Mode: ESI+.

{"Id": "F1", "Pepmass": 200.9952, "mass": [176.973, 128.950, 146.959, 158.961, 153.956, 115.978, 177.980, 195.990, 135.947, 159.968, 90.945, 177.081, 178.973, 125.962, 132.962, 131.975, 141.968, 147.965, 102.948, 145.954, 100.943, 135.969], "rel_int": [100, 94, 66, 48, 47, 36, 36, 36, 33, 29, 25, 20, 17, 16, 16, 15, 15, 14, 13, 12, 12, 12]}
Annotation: Likely inorganic or metal-containing ion. Confidence 0.80. Eluted at 10.3 min.

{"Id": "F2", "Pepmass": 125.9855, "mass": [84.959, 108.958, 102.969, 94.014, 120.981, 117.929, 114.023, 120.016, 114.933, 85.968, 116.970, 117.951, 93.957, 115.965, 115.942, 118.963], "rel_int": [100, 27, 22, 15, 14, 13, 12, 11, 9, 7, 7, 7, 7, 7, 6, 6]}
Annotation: Likely inorganic or metal-containing ion. A better scan would help confirm this. Confidence 0.78. Eluted at 10.3 min.

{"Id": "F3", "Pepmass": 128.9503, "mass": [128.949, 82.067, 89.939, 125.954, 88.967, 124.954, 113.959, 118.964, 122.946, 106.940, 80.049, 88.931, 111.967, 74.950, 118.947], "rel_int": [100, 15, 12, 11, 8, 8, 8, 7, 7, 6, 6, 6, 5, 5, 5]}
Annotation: Best ion formula, uncertain: C2H3Cl2O2+. A better scan would help confirm this. Eluted at 10.3 min.

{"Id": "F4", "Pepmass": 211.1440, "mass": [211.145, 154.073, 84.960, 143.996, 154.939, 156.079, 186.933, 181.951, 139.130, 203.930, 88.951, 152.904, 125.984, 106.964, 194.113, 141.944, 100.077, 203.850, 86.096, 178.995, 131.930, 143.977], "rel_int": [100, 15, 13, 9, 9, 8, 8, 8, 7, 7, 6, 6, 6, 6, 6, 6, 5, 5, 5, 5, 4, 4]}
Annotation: Best ion formula, uncertain: C11H19N2O2+. Eluted at 10.3 min.

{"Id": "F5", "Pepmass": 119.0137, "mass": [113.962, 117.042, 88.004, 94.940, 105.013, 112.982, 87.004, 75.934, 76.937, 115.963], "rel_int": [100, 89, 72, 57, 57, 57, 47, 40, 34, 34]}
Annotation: Likely inorganic or metal-containing ion. A better scan would help confirm this. Confidence 0.73. Eluted at 10.4 min.

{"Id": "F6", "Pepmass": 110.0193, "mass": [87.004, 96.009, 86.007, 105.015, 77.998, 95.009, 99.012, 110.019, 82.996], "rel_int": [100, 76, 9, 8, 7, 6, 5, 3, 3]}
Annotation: Likely magnesium adduct ion: MgC2H4N3O+. A better scan would help confirm this. Confidence 0.90. Eluted at 10.5 min.

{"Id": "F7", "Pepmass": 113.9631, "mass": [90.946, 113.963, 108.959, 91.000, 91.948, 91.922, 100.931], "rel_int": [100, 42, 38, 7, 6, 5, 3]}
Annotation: Likely inorganic or metal-containing ion. Confidence 0.80. Eluted at 10.6 min.

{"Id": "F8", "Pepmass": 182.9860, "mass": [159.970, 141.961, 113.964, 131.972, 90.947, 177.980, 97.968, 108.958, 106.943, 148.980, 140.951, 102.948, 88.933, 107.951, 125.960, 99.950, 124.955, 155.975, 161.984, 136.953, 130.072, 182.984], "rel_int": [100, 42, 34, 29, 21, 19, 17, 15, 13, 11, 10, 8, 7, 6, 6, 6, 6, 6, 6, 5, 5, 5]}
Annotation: Likely inorganic or metal-containing ion. Confidence 0.80. Eluted at 10.7 min.

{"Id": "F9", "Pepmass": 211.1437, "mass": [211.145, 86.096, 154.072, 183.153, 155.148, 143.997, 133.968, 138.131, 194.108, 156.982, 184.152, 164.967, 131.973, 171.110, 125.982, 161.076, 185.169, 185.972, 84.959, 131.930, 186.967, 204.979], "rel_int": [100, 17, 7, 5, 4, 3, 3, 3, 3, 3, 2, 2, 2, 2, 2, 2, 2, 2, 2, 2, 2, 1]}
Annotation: Best ion formula, uncertain: C11H19N2O2+. Eluted at 10.9 min.

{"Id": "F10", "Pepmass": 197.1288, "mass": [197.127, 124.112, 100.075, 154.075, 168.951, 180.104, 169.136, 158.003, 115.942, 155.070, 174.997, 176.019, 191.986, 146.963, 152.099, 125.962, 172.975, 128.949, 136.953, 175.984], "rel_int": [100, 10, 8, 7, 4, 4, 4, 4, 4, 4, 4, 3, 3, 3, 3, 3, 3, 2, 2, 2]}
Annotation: Best ion formula, uncertain: C10H17N2O2+. Eluted at 10.9 min.

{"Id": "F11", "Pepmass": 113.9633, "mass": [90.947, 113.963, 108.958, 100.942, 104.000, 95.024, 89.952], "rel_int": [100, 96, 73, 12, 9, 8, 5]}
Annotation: Likely inorganic or metal-containing ion. Confidence 0.80. Eluted at 11.2 min.

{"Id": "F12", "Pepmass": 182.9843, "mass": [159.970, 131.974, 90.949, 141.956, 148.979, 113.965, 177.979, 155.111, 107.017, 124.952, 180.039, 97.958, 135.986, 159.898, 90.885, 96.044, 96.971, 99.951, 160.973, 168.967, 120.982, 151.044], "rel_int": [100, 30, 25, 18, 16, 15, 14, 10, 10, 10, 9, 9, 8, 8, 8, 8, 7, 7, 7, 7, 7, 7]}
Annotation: Likely inorganic or metal-containing ion. A better scan would help confirm this. Confidence 0.78. Eluted at 11.3 min.

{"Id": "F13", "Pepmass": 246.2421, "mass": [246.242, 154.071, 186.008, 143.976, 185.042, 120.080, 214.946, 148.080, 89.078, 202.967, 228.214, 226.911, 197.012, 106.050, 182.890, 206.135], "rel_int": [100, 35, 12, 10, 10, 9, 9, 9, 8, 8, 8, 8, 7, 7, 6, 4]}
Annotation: Best ion formula, uncertain: C14H32NO2+. A better scan would help confirm this. Eluted at 11.4 min.

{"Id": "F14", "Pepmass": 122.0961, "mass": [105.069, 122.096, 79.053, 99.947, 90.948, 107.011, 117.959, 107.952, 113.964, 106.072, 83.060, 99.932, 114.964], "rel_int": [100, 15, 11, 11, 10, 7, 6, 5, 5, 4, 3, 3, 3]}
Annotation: The ion is C8H12N+. A better scan would help confirm this. Confidence 0.96. Eluted at 11.5 min.
Peak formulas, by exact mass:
  122.096 precursor
  105.069 C8H9+ (NH3 lost)
  79.053 C6H7+ (C2H5N lost)

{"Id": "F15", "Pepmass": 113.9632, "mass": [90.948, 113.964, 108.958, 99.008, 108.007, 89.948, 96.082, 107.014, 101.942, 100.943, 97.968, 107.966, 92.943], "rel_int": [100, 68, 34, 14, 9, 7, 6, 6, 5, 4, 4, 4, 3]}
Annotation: Likely inorganic or metal-containing ion. Confidence 0.80. Eluted at 11.6 min.

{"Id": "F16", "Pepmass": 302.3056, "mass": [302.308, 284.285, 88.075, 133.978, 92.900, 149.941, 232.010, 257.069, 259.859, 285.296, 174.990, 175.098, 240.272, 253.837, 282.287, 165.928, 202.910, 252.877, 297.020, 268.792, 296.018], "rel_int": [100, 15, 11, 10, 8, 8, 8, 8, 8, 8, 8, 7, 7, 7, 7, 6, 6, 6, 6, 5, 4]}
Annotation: Best ion formula, uncertain: C18H40NO2+. A better scan would help confirm this. Eluted at 11.6 min.

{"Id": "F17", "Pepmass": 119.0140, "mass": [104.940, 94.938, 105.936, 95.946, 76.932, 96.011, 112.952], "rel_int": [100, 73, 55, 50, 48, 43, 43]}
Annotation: Likely inorganic or metal-containing ion. A better scan would help confirm this. Confidence 0.77. Eluted at 11.7 min.

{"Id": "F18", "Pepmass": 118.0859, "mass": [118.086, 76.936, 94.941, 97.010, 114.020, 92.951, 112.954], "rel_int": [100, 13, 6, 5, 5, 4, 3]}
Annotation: Best ion formula, uncertain: C5H12NO2+. A better scan would help confirm this. Eluted at 11.7 min.

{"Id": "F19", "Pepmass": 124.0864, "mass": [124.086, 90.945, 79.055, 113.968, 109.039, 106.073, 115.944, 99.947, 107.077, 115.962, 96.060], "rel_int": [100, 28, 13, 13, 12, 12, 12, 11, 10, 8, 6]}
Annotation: Best ion formula, uncertain: C6H10N3+. A better scan would help confirm this. Eluted at 11.7 min.

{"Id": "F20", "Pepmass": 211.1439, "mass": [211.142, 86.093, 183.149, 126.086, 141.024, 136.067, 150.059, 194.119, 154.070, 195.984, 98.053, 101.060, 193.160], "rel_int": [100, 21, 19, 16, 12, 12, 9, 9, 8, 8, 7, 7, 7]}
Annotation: Best ion formula, uncertain: C11H19N2O2+. Eluted at 11.9 min.

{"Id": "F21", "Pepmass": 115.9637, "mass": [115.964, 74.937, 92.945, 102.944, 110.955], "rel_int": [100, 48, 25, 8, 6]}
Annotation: Likely inorganic or metal-containing ion. A better scan would help confirm this. Confidence 0.77. Eluted at 12.0 min.

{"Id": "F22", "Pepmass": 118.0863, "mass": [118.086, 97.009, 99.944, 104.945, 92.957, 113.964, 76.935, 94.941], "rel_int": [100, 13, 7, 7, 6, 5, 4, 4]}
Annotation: Best ion formula, uncertain: C5H12NO2+. A better scan would help confirm this. Eluted at 12.3 min.

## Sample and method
Species named by the depositors: Escherichia coli
MS platform: maXis 4G
Study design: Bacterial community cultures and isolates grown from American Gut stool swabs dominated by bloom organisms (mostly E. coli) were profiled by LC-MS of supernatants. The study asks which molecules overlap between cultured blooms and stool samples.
Extract: solid-phase extraction, methanol eluate
Medium: tryptic soy broth
Material: culture supernatant
Dataset: AMG Bloom Attack
